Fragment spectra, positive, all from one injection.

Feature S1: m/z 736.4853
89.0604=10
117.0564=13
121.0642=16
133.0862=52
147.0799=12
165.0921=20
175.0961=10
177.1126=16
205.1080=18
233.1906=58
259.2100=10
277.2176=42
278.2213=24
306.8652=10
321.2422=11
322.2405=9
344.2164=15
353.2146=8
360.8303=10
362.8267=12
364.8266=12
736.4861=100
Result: Low-mass fragments fit 89.0604 C4H9O2+. Commonly read as 89.0604 (polyethylene glycol unit), though other structures fit. Retention 429 s.

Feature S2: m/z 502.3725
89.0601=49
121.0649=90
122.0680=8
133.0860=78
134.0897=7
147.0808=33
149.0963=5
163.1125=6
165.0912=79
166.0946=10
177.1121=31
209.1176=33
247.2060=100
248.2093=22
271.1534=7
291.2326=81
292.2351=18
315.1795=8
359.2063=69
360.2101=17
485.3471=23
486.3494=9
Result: Tentatively CCCCCCCCCc1ccc(OCCOCCOCCOCCOCCOCCO)cc1 or a related isomer (C27H48O7, [M+NH4]+). Class: Benzene and substituted derivatives. Estimated probability 0.51. Retention 423 s.
Peaks:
  485.3471 C27H49O7+ (loss of NH3)
  359.2063 C18H31O7+
  315.1795 C16H27O6+
  271.1534 C14H23O5+
  247.2060 C17H27O+
  209.1176 C12H17O3+
  163.1125 C11H15O+
  149.0963 C10H13O+
  121.0649 C8H9O+
Candidates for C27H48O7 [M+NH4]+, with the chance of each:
  0.37 CCCCCCCCCc1ccc(OCCOCCOCCOCCOCCOCCO)cc1
  0.29 CCCCCCC(C)(C)c1ccc(OCCOCCOCCOCCOCCOCCO)cc1
  0.04 CCC(C)CCC(CC)c1ccc(OCCOCCOCCOCCOCCOCCO)cc1
  0.30 none of these

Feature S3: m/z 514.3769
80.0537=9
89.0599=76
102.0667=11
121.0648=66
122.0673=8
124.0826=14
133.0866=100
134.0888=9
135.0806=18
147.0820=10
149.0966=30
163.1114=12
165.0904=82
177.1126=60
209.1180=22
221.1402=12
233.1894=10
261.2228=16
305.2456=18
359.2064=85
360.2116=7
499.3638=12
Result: Low-mass fragments fit 89.0599 C4H9O2+. Commonly read as 89.0599 (polyethylene glycol unit), though other structures fit. Tentative formulas, best first: C28H52NO7+ (score 0.13, explains 91%). Retention 446 s.

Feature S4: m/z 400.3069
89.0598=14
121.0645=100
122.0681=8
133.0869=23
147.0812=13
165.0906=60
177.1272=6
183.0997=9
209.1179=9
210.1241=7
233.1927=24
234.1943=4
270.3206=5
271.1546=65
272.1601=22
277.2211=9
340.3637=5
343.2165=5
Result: [M+NH4]+ of C22H38O5, probably Triton X-45(n=4), CC(C)(C)CC(C)(C)c1ccc(OCCOCCOCCOCCO)cc1. Estimated probability 0.71. Retention 441 s.
Peaks:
  271.1546 C14H23O5+ (piece *c1ccc(OCCOCCOCCOCCO)cc1)
  209.1179 C12H17O3+
  177.1272 C12H17O+
  121.0645 C8H9O+
Candidates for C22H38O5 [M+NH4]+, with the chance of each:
  0.71 Triton X-45(n=4), CC(C)(C)CC(C)(C)c1ccc(OCCOCCOCCOCCO)cc1
  0.04 CCCCCC(C)(C)c1ccc(OCCOCCOCCOCCO)cc1
  0.25 none of these

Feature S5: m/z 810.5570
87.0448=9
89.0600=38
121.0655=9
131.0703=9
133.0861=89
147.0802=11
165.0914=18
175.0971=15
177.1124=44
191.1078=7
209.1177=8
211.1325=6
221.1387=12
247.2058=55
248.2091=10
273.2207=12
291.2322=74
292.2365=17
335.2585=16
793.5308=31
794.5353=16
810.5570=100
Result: Tentatively CCCCCCCCCc1ccc(OCCOCCOCCOCCOCCOCCOCCOCCOCCOCCOCCOCCOCCO)cc1 or a related isomer (C41H76O14, [M+NH4]+). This scan alone may not settle the call. Estimated probability 0.51. Retention 418 s.
Peaks:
  810.5570 C41H80NO14+ (precursor)
  793.5308 C41H77O14+ (loss of NH3)
  335.2585 C21H35O3+
  291.2322 C19H31O2+
  273.2207 C19H29O+
  247.2058 C17H27O+
  211.1325 C12H19O3+
  209.1177 C12H17O3+
  191.1078 C12H15O2+
  121.0655 C8H9O+
  89.0600 C4H9O2+
  87.0448 C4H7O2+
Candidates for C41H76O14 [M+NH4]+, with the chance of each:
  0.31 CCCCCCCCCc1ccc(OCCOCCOCCOCCOCCOCCOCCOCCOCCOCCOCCOCCOCCO)cc1
  0.05 CCC(C)CCC(CC)c1ccc(OCCOCCOCCOCCOCCOCCOCCOCCOCCOCCOCCOCCOCCO)cc1
  0.04 CCCCCCC(C)(C)c1ccc(OCCOCCOCCOCCOCCOCCOCCOCCOCCOCCOCCOCCOCCO)cc1
  0.03 CCCCCC(C)(CC)c1ccc(OCCOCCOCCOCCOCCOCCOCCOCCOCCOCCOCCOCCOCCO)cc1
  0.57 none of these

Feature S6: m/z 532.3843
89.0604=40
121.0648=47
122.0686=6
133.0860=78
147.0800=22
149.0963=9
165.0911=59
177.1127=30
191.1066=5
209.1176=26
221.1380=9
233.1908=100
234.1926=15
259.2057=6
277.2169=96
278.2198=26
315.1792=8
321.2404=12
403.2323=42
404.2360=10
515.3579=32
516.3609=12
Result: [M+NH4]+ of C28H50O8, probably CC(C)(C)CC(C)(C)c1ccc(OCCOCCOCCOCCOCCOCCOCCO)cc1. Class: Benzene and substituted derivatives. Estimated probability 0.76. Retention 434 s.
Peaks:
  515.3579 C28H51O8+ (loss of NH3)
  403.2323 C20H35O8+ (piece *c1ccc(OCCOCCOCCOCCOCCOCCOCCO)cc1)
  315.1792 C16H27O6+
  277.2169 C18H29O2+ (piece *CCOCCOc1ccc(C(C)(C)CC(C)(C)C)cc1)
  259.2057 C18H27O+
  209.1176 C12H17O3+
  191.1066 C12H15O2+
  149.0963 C10H13O+
  121.0648 C8H9O+
Candidates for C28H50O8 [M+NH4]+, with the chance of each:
  0.76 CC(C)(C)CC(C)(C)c1ccc(OCCOCCOCCOCCOCCOCCOCCO)cc1
  0.24 none of these

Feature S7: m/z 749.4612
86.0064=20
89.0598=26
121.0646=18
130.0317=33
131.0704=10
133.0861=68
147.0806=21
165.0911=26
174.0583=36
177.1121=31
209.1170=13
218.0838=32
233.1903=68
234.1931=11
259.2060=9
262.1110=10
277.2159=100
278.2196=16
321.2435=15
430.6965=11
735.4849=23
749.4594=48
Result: Low-mass fragments fit 89.0598 C4H9O2+. Commonly read as 89.0598 (polyethylene glycol unit), though other structures fit. Retention 447 s.

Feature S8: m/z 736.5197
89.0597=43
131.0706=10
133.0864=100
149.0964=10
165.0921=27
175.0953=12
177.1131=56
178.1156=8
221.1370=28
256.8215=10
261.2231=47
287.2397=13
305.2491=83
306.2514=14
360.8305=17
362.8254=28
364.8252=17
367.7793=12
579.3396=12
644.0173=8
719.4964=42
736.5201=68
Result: Best ion formula, uncertain: C38H74NO12+. Estimated probability 0.51. Retention 438 s.
Peaks:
  736.5201 C38H74NO12+ (precursor)
  719.4964 C38H71O12+ (loss of NH3)
  579.3396 C28H51O12+
  305.2491 C20H33O2+
  287.2397 C20H31O+
  261.2231 C18H29O+
  149.0964 C10H13O+
  89.0597 C4H9O2+

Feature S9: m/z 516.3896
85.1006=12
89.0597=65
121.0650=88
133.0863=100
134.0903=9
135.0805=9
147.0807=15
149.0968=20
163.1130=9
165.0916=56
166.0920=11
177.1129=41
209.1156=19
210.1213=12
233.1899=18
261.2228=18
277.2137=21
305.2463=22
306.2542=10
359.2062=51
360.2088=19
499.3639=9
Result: Tentatively CCCCCCCCCCc1ccc(OCCOCCOCCOCCOCCOCCO)cc1 or a related isomer (C28H50O7, [M+NH4]+). Estimated probability 0.52. Retention 447 s.
Peaks:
  499.3639 C28H51O7+ (loss of NH3)
  359.2062 C18H31O7+
  261.2228 C18H29O+
  163.1130 C11H15O+
  149.0968 C10H13O+
  135.0805 C9H11O+
  121.0650 C8H9O+
  85.1006 C6H13+
Candidates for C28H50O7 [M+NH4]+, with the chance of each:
  0.30 CCCCCCCCCCc1ccc(OCCOCCOCCOCCOCCOCCO)cc1
  0.03 CCCCCCCC(C)(C)c1ccc(OCCOCCOCCOCCOCCOCCO)cc1 (in silico)
  0.67 none of these

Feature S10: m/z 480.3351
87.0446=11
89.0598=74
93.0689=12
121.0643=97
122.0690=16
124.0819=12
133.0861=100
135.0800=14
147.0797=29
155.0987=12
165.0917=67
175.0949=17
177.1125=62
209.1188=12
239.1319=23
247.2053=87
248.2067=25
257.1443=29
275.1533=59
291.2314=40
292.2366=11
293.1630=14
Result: Low-mass fragments fit 89.0598 C4H9O2+, 87.0446 C4H7O2+. Commonly read as 89.0598 (polyethylene glycol unit), though other structures fit. Retention 417 s.

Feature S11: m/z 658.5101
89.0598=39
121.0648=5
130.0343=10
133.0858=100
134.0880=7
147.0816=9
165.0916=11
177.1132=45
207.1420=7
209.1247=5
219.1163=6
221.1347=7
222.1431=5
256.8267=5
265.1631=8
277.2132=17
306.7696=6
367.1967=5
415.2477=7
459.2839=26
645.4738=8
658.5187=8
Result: Likely formula C33H68O11 ([M+NH4]+, ion C33H72NO11+). Estimated probability 0.72. Retention 454 s.
Peaks:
  658.5187 C33H72NO11+ (precursor)
  459.2839 C20H43O11+
  265.1631 C12H25O6+
  219.1163 C17H15+
  121.0648 C8H9O+
  89.0598 C4H9O2+
Candidates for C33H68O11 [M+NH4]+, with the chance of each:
  0.18 CCCCCCCCCCCC(C)OCCOCCOCCOCCOCCOCCOCCOCCOCCOCCO
  0.11 C13-Alcohol-10-ethoxylate, CCCCCCCCCCCCCOCCOCCOCCOCCOCCOCCOCCOCCOCCOCCO
  0.71 none of these

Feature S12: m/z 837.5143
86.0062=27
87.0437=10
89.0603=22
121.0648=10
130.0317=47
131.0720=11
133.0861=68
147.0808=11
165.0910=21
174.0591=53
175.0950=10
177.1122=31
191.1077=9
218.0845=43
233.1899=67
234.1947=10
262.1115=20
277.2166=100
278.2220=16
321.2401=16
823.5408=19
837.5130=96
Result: Low-mass fragments fit 89.0603 C4H9O2+, 87.0437 C4H7O2+. Commonly read as 89.0603 (polyethylene glycol unit), though other structures fit. Retention 443 s.

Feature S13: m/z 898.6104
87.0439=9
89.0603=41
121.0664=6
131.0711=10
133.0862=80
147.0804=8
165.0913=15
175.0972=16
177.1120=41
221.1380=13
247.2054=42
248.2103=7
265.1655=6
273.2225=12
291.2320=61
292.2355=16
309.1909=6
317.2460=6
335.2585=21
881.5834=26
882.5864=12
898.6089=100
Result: Tentatively CCCCCCCCCc1ccc(OCCOCCOCCOCCOCCOCCOCCOCCOCCOCCOCCOCCOCCOCCOCCO)cc1 or a related isomer (C45H84O16, [M+NH4]+). This scan alone may not settle the call. Estimated probability 0.51. Retention 418 s.
Peaks:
  898.6089 C45H88NO16+ (precursor)
  881.5834 C45H85O16+ (loss of NH3)
  335.2585 C21H35O3+
  317.2460 C21H33O2+
  309.1909 C14H29O7+
  291.2320 C19H31O2+
  273.2225 C19H29O+
  265.1655 C12H25O6+
  247.2054 C17H27O+
  121.0664 C8H9O+
  89.0603 C4H9O2+
  87.0439 C4H7O2+
Candidates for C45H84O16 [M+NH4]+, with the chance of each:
  0.31 CCCCCCCCCc1ccc(OCCOCCOCCOCCOCCOCCOCCOCCOCCOCCOCCOCCOCCOCCOCCO)cc1
  0.03 CCC(C)CCC(CC)c1ccc(OCCOCCOCCOCCOCCOCCOCCOCCOCCOCCOCCOCCOCCOCCOCCO)cc1
  0.66 none of these

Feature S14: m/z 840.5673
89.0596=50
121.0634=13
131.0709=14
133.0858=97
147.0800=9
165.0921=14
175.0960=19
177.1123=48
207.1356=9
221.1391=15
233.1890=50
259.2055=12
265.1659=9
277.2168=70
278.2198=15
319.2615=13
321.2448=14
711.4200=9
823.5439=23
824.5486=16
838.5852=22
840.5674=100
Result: Likely formula C42H78O15 ([M+NH4]+, ion C42H82NO15+). Estimated probability 0.70. Retention 452 s.
Peaks:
  840.5674 C42H82NO15+ (precursor)
  823.5439 C42H79O15+ (loss of NH3)
  711.4200 C34H63O15+
  321.2448 C20H33O3+
  319.2615 C21H35O2+
  277.2168 C18H29O2+
  265.1659 C12H25O6+
  259.2055 C18H27O+
  89.0596 C4H9O2+
Candidates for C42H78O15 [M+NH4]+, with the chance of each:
  0.30 Triton X-100.14, CC(C)(C)CC(C)(C)c1ccc(OCCOCCOCCOCCOCCOCCOCCOCCOCCOCCOCCOCCOCCOCCO)cc1
  0.15 CCCCCCCCc1ccc(OCCOCCOCCOCCOCCOCCOCCOCCOCCOCCOCCOCCOCCOCCO)cc1
  0.55 none of these

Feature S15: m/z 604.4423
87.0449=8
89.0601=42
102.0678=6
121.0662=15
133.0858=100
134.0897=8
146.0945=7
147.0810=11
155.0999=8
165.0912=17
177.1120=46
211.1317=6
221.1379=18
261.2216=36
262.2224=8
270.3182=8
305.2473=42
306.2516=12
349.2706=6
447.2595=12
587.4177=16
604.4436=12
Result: Likely formula C32H58O9 ([M+NH4]+, ion C32H62NO9+). Estimated probability 0.88. Retention 441 s.
Peaks:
  604.4436 C32H62NO9+ (precursor)
  587.4177 C32H59O9+ (loss of NH3)
  447.2595 C22H39O9+
  305.2473 C20H33O2+
  270.3182 C18H40N+
  261.2216 C18H29O+
  211.1317 C12H19O3+
  121.0662 C8H9O+
  87.0449 C4H7O2+
Candidates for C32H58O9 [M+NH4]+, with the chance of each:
  0.10 CCCCCCCCCCc1ccc(OCCOCCOCCOCCOCCOCCOCCOCCO)cc1 (in silico)
  0.90 none of these

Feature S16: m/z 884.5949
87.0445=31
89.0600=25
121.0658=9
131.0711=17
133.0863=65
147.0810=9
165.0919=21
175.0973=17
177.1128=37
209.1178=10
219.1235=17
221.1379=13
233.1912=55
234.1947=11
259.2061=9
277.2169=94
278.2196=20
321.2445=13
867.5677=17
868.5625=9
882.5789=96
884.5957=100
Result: Best ion formula, uncertain: C44H86NO16+. Estimated probability 0.72. Retention 429 s.
Peaks:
  884.5957 C44H86NO16+ (precursor)
  868.5625 C43H82NO16+ (loss of CH4)
  867.5677 C44H83O16+ (loss of NH3)
  321.2445 C20H33O3+
  277.2169 C18H29O2+
  259.2061 C18H27O+
  219.1235 C10H19O5+
  209.1178 C12H17O3+
  121.0658 C8H9O+
  89.0600 C4H9O2+
  87.0445 C4H7O2+
Candidates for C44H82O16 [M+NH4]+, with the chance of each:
  0.25 CC(C)(C)CC(C)(C)c1ccc(OCCOCCOCCOCCOCCOCCOCCOCCOCCOCCOCCOCCOCCOCCOCCO)cc1
  0.12 CCCCCCCCc1ccc(OCCOCCOCCOCCOCCOCCOCCOCCOCCOCCOCCOCCOCCOCCOCCO)cc1
  0.63 none of these

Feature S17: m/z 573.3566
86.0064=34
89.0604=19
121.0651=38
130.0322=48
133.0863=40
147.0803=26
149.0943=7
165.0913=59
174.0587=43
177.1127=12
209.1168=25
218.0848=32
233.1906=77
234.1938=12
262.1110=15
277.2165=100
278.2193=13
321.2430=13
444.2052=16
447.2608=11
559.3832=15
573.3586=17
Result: Likely formula C29H49NO7S ([M+NH4]+, ion C29H53N2O7S+). Estimated probability 0.76. Retention 452 s.
Peaks:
  573.3586 C29H53N2O7S+ (precursor)
  447.2608 C26H39O4S+
  444.2052 C21H34NO7S+
  321.2430 C20H33O3+
  277.2165 C18H29O2+
  262.1110 C11H20NO4S+
  218.0848 C9H16NO3S+
  209.1168 C12H17O3+
  174.0587 C7H12NO2S+
  130.0322 C5H8NOS+
  121.0651 C8H9O+
  86.0064 C3H4NS+

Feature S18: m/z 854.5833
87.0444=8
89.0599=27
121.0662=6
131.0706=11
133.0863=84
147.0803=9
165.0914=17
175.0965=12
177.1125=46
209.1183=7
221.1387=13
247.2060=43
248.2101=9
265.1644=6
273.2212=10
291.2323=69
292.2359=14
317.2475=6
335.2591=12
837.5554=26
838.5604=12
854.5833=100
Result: Tentatively CCCCCCCCCc1ccc(OCCOCCOCCOCCOCCOCCOCCOCCOCCOCCOCCOCCOCCOCCO)cc1 or a related isomer (C43H80O15, [M+NH4]+). Estimated probability 0.51. Retention 418 s.
Peaks:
  854.5833 C43H84NO15+ (precursor)
  837.5554 C43H81O15+ (loss of NH3)
  335.2591 C21H35O3+
  317.2475 C21H33O2+
  291.2323 C19H31O2+
  273.2212 C19H29O+
  265.1644 C12H25O6+
  247.2060 C17H27O+
  209.1183 C12H17O3+
  121.0662 C8H9O+
  89.0599 C4H9O2+
  87.0444 C4H7O2+
Candidates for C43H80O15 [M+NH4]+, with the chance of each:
  0.41 CCCCCCCCCc1ccc(OCCOCCOCCOCCOCCOCCOCCOCCOCCOCCOCCOCCOCCOCCO)cc1
  0.19 CCCCCCC(C)(C)c1ccc(OCCOCCOCCOCCOCCOCCOCCOCCOCCOCCOCCOCCOCCOCCO)cc1
  0.40 none of these

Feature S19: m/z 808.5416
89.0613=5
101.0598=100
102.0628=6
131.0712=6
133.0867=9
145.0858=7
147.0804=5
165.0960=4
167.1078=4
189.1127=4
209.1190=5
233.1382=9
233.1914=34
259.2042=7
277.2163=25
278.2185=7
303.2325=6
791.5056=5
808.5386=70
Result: Best ion formula, uncertain: C41H78NO14+. Estimated probability 0.51. Retention 449 s.
Peaks:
  808.5386 C41H78NO14+ (precursor)
  303.2325 C20H31O2+
  277.2163 C18H29O2+
  259.2042 C18H27O+
  233.1382 C11H21O5+
  209.1190 C12H17O3+
  189.1127 C9H17O4+
  167.1078 C10H15O2+
  145.0858 C7H13O3+
  101.0598 C5H9O2+
  89.0613 C4H9O2+

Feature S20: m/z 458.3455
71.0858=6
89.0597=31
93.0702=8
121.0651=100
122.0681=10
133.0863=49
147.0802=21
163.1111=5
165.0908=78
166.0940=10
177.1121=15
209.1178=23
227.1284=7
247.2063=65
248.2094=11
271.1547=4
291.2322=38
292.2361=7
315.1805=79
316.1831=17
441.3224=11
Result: Best ion formula, uncertain: C25H48NO6+. This scan alone may not settle the call. Estimated probability 0.88. Retention 423 s.
Peaks:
  441.3224 C25H45O6+ (loss of NH3)
  315.1805 C16H27O6+
  271.1547 C14H23O5+
  247.2063 C17H27O+
  227.1284 C12H19O4+
  209.1178 C12H17O3+
  163.1111 C11H15O+
  121.0651 C8H9O+
  93.0702 C7H9+
  71.0858 C5H11+
Candidates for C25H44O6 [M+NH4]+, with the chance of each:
  0.31 CCCCCCCCCc1ccc(OCCOCCOCCOCCOCCO)cc1
  0.69 none of these

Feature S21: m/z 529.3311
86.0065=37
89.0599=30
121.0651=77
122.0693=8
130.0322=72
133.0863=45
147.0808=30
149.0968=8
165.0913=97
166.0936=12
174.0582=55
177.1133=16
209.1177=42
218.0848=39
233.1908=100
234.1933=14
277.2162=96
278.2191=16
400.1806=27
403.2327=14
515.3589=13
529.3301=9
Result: Low-mass fragments fit 89.0599 C4H9O2+. Commonly read as 89.0599 (polyethylene glycol unit), though other structures fit. Tentative formulas, best first: C27H49N2O6S+ (score 0.32, explains 94%). Retention 455 s.

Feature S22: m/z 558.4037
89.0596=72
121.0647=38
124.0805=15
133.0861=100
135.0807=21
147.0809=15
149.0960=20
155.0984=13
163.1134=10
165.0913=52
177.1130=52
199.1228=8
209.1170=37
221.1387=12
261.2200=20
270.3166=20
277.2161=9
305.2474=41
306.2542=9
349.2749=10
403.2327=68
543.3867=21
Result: Best ion formula, uncertain: C30H56NO8+. Another ion of the same compound would help confirm this. Estimated probability 0.52. Retention 444 s.
Peaks:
  403.2327 C20H35O8+
  349.2749 C22H37O3+
  305.2474 C20H33O2+
  277.2161 C18H29O2+
  270.3166 C18H40N+
  261.2200 C18H29O+
  209.1170 C12H17O3+
  163.1134 C11H15O+
  149.0960 C10H13O+
  135.0807 C9H11O+
  121.0647 C8H9O+

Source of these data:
MS platform: maXis
This injection: run type: blank; method: C18 RP-UHPLC, Bruker maXis Impact
Project: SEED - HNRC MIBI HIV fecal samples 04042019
